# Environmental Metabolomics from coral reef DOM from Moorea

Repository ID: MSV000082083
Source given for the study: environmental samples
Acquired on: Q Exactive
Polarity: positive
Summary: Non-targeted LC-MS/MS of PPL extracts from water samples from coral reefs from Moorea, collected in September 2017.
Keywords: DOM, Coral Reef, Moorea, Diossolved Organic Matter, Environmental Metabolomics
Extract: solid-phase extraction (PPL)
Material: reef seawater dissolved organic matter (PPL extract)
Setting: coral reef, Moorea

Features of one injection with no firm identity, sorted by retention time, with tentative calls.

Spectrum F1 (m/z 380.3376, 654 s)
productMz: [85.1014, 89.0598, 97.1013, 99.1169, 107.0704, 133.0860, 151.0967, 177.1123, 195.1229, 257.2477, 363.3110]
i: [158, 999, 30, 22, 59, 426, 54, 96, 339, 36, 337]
label: ["C6H13+", null, null, null, "C4H11O3+", null, "C6H15O4+", null, "C8H19O5+", null, "C20H43O5+"]
Result: Likely 3,6,9,12-Tetraoxatetracosan-1-ol, CCCCCCCCCCCCOCCOCCOCCOCCO or a close isomer (C20H42O5, [M+NH4]+).
Ranked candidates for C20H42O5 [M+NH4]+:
3,6,9,12-Tetraoxatetracosan-1-ol, CCCCCCCCCCCCOCCOCCOCCOCCO (0.83)
2-[2-[2-[2-(3-methylundecoxy)ethoxy]ethoxy]ethoxy]ethanol, CCCCCCCCC(C)CCOCCOCCOCCOCCO (0.06)
something else (0.11)

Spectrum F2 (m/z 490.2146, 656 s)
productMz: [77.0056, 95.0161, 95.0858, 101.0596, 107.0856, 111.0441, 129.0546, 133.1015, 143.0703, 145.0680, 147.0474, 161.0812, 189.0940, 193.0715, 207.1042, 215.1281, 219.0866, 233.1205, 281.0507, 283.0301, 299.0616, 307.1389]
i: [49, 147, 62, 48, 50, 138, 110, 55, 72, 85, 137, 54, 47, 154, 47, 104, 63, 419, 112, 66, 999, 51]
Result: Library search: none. No formula scored well. By mass alone: 161.0812 C7H13O4+, 143.0703 C7H11O3+, 133.1015 C10H13+, 129.0546 C6H9O3+, 111.0441 C6H7O2+, 95.0858 C7H11+.

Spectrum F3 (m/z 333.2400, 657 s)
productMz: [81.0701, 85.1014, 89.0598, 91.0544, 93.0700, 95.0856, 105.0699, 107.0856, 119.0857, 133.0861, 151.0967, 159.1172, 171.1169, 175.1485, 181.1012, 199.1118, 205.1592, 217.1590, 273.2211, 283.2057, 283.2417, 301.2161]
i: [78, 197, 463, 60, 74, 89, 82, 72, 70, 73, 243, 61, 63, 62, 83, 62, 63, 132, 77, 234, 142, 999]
label: ["C6H9+", "C6H13+", null, "C7H7+", "C7H9+", "C7H11+", "C8H9+", "C8H11+", "C9H11+", null, null, "C12H15+", "C13H15+", "C13H19+", "C14H13+", null, "C14H21O+", "C15H21O+", "C19H29O+", "C20H27O+", null, "C20H29O2+"]
Result: Ion formula probably C21H33O3+.

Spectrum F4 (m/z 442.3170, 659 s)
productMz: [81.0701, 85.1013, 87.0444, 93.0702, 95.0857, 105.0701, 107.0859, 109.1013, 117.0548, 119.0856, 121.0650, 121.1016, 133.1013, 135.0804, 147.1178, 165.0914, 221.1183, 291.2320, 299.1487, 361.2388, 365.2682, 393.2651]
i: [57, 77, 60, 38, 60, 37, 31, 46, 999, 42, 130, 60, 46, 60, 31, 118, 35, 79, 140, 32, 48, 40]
label: ["C6H9+", "C6H13+", "C4H7O2+", null, "C7H11+", null, null, "C8H13+", "C5H9O3+", "C9H11+", "C8H9O+", "C9H13+", "C10H13+", "C9H11O+", null, "C10H13O2+", null, "C19H31O2+", "C15H23O6+", null, "C22H37O4+", null]
Result: Tentatively CCCCCCCCCc1ccc(OCCOCCOCCOCC(=O)OC)cc1 or a related isomer (C24H40O6, [M+NH4]+).
Ranked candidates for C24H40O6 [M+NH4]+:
CCCCCCCCCc1ccc(OCCOCCOCCOCC(=O)OC)cc1 (0.17)
something else (0.83)

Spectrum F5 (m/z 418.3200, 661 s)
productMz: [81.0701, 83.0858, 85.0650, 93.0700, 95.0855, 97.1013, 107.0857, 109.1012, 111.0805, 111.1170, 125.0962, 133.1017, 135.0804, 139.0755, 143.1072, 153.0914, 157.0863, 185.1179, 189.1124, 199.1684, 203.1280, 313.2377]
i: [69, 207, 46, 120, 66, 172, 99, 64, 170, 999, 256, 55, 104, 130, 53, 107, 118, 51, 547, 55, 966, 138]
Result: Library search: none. No formula scored well. By mass alone: 157.0863 C8H13O3+, 153.0914 C9H13O2+, 143.1072 C8H15O2+, 139.0755 C8H11O2+, 135.0804 C9H11O+, 133.1017 C10H13+, 125.0962 C8H13O+, 111.1170 C8H15+, 111.0805 C7H11O+, 109.1012 C8H13+, 107.0857 C8H11+, 97.1013 C7H13+, 95.0855 C7H11+, 93.0700 C7H9+, 83.0858 C6H11+, 81.0701 C6H9+.

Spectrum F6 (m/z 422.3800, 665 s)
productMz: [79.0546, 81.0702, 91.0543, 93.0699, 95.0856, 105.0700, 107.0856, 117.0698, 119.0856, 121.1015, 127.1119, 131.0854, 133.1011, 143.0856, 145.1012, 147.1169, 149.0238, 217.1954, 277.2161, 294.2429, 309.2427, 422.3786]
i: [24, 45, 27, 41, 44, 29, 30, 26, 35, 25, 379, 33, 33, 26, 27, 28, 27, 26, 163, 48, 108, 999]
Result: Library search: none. No formula scored well. By mass alone: 147.1169 C11H15+, 145.1012 C11H13+, 143.0856 C11H11+, 133.1011 C10H13+, 131.0854 C10H11+, 127.1119 C8H15O+, 121.1015 C9H13+, 119.0856 C9H11+, 117.0698 C9H9+, 107.0856 C8H11+, 105.0700 C8H9+, 95.0856 C7H11+, 93.0699 C7H9+, 91.0543 C7H7+, 81.0702 C6H9+, 79.0546 C6H7+.

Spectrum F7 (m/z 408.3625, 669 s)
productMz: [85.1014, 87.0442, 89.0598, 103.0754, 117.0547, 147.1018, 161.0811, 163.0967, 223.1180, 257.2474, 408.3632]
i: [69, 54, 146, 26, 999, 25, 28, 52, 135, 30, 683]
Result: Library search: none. No formula scored well. By mass alone: 163.0967 C7H15O4+, 117.0547 C5H9O3+, 89.0598 C4H9O2+, 87.0442 C4H7O2+, 85.1014 C6H13+.

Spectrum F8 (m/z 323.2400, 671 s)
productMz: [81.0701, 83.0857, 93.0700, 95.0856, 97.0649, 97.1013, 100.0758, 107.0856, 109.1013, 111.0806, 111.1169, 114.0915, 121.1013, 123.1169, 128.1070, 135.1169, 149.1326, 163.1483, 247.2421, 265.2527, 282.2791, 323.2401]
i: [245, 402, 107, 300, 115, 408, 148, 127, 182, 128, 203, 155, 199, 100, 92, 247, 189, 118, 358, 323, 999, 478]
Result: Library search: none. No formula scored well. By mass alone: 163.1483 C12H19+, 149.1326 C11H17+, 135.1169 C10H15+, 128.1070 C7H14NO+, 123.1169 C9H15+, 121.1013 C9H13+, 114.0915 C6H12NO+, 111.1169 C8H15+, 111.0806 C7H11O+, 109.1013 C8H13+, 107.0856 C8H11+, 100.0758 C5H10NO+, 97.1013 C7H13+, 97.0649 C6H9O+, 95.0856 C7H11+, 93.0700 C7H9+, 83.0857 C6H11+, 81.0701 C6H9+.

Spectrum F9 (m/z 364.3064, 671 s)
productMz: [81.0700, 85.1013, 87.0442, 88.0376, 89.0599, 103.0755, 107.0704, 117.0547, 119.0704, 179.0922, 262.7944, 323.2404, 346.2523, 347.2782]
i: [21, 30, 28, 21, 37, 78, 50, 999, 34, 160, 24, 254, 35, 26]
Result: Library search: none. Tentative formulas, best first: C19H42NO5+, score 0.44. By mass alone: 117.0547 C5H9O3+, 107.0704 C4H11O3+, 103.0755 C5H11O2+.

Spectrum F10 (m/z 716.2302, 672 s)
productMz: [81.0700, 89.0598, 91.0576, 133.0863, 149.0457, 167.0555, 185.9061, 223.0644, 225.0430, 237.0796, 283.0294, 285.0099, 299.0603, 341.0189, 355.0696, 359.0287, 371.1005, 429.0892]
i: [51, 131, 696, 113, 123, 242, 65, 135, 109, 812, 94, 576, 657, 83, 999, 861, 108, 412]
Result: Likely siloxane background ion.

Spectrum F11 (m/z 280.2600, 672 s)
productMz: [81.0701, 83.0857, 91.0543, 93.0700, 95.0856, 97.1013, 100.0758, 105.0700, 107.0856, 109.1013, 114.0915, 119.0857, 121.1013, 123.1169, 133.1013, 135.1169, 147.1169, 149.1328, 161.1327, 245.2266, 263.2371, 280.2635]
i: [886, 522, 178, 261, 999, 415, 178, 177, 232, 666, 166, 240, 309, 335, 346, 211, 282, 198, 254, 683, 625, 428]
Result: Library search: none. No formula scored well.

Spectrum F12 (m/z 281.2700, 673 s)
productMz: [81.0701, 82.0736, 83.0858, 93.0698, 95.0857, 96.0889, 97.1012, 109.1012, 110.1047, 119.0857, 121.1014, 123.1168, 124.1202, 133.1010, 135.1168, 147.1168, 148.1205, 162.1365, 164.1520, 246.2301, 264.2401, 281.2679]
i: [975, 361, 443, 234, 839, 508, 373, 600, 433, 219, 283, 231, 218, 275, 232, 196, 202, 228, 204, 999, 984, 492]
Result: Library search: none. No formula scored well. By mass alone: 81.0701 C6H9+.

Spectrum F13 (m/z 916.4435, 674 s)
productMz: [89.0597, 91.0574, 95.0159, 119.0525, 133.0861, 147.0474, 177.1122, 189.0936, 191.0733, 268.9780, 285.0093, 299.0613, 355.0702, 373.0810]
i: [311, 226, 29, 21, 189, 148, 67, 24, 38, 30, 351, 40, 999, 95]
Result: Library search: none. No formula scored well. By mass alone: 133.0861 C6H13O3+, 89.0597 C4H9O2+. Often a marker: 133.0861 (polyethylene glycol unit), 89.0597 (polyethylene glycol unit); isomers are possible.

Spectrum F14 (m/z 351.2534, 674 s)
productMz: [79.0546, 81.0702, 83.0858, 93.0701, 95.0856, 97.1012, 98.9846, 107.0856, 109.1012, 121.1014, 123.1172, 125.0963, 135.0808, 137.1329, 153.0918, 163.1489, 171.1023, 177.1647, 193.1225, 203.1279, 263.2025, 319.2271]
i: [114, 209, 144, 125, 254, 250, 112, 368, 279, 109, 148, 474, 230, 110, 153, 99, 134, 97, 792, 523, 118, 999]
label: ["C6H7+", "C6H9+", "C6H11+", "C7H9+", "C7H11+", "C7H13+", null, "C8H11+", "C8H13+", "C9H13+", "C9H15+", "C8H13O+", "C9H11O+", "C10H17+", "C9H13O2+", "C12H19+", "C9H15O3+", "C13H21+", "C12H17O2+", "C10H19O4+", null, "C20H31O3+"]
Result: Tentatively methyl 9-(3,4-dimethyl-5-pentylfuran-2-yl)-9-oxononanoate, CCCCCc1oc(C(=O)CCCCCCCC(=O)OC)c(C)c1C or a related isomer (C21H34O4, [M+H]+).
Ranked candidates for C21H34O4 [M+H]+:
methyl 9-(3,4-dimethyl-5-pentylfuran-2-yl)-9-oxononanoate, CCCCCc1oc(C(=O)CCCCCCCC(=O)OC)c(C)c1C (0.18)
something else (0.82)

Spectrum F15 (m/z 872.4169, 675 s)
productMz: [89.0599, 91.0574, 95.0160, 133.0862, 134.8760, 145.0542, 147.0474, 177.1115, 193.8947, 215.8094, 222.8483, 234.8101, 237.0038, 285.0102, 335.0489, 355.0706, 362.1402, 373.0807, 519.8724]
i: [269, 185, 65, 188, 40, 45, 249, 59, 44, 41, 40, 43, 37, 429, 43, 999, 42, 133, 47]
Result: Likely siloxane background ion.

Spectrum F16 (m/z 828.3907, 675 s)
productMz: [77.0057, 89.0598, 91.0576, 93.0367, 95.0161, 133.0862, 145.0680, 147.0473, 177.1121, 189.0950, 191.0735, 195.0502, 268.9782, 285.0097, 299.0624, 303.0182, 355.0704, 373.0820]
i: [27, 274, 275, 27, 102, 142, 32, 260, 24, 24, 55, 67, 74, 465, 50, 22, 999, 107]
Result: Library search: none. No formula scored well. By mass alone: 133.0862 C6H13O3+, 89.0598 C4H9O2+. Often a marker: 89.0598 (polyethylene glycol unit); isomers are possible.

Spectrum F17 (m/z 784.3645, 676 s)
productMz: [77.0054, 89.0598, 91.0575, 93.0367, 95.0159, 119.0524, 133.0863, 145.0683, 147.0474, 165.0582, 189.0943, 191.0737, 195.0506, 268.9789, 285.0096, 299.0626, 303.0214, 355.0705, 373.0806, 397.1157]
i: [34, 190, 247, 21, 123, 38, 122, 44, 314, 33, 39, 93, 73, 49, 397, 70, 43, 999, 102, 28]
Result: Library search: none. No formula scored well. By mass alone: 133.0863 C6H13O3+, 89.0598 C4H9O2+. Often a marker: 89.0598 (polyethylene glycol unit); isomers are possible.

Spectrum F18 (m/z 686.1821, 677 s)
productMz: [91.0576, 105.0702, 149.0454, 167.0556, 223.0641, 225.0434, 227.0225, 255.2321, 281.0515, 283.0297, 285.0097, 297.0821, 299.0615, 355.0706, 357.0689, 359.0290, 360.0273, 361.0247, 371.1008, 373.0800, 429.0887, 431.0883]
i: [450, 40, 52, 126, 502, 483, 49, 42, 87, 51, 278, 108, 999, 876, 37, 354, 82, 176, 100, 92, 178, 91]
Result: Likely siloxane background ion.

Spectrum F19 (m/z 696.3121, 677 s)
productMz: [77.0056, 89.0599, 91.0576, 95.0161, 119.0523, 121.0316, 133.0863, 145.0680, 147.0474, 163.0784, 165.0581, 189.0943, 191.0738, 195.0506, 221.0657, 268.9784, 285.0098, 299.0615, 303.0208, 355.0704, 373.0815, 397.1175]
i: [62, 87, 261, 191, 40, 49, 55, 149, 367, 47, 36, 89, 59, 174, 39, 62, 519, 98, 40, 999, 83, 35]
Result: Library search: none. No formula scored well. By mass alone: 133.0863 C6H13O3+, 89.0599 C4H9O2+.

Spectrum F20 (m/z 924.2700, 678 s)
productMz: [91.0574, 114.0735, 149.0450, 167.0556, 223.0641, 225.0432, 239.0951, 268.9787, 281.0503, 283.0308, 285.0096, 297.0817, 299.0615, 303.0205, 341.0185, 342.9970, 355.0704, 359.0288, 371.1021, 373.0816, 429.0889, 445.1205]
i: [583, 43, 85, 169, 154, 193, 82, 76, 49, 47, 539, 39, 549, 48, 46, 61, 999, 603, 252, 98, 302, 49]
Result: Likely siloxane background ion.

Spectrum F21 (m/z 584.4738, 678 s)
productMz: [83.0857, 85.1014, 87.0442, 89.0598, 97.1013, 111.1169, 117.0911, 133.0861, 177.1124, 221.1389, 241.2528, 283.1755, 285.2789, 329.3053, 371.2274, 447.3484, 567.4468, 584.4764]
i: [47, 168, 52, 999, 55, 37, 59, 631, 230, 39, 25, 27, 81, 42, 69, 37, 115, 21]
label: ["C6H11+", "C6H13+", "C4H7O2+", "C4H9O2+", "C7H13+", null, "C6H13O2+", "C6H13O3+", "C8H17O4+", null, null, null, "C18H37O2+", null, "C16H35O9+", null, "C30H63O9+", "C30H66NO9+ (precursor)"]
Result: Tentatively CCCCCCCCCCCCCCOCCOCCOCCOCCOCCOCCOCCOCCO or a related isomer (C30H62O9, [M+NH4]+).
Ranked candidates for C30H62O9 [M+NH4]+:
CCCCCCCCCCCCCCOCCOCCOCCOCCOCCOCCOCCOCCO (0.65)
something else (0.35)

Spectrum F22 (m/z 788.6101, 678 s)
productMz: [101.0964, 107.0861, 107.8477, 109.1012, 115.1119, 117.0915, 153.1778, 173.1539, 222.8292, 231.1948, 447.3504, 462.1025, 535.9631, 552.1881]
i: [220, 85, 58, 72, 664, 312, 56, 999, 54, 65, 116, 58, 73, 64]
label: ["C6H13O+", "C8H11+", null, "C8H13+", "C7H15O+", "C6H13O2+", null, "C10H21O2+", null, "C13H27O3+", null, null, null, null]
Result: Likely formula C40H82O13 ([M+NH4]+, ion C40H86NO13+).
Ranked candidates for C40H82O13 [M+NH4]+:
CCCCOCC(C)OCC(C)OCC(C)OCC(C)OCC(C)OCC(C)OCC(C)OCC(C)OCC(C)OCC(C)OCC(C)OCC(C)O (0.49)
CCCCOC(C)COC(C)COC(C)COC(C)COC(C)COC(C)COC(C)COC(C)COC(C)COC(C)COC(C)COC(C)CO (0.15)
something else (0.36)
